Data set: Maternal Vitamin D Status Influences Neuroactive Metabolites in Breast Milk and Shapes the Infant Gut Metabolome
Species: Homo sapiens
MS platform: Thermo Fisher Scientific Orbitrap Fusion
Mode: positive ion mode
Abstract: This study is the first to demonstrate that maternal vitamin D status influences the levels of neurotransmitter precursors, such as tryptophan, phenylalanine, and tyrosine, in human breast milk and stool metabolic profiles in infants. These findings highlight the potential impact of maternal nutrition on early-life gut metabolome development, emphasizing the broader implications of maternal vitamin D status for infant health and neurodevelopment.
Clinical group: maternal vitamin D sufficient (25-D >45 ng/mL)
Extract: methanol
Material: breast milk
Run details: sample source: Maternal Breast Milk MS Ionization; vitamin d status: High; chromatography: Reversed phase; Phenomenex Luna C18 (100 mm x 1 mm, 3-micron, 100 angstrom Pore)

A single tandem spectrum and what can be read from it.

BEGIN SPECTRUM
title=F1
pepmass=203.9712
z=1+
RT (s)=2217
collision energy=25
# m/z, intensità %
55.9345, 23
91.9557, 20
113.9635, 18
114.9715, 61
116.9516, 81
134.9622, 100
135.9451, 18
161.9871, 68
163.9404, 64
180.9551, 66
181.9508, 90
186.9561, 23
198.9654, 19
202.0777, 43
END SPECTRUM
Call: Reads as inorganic or metal-containing ion. (p = 0.80)
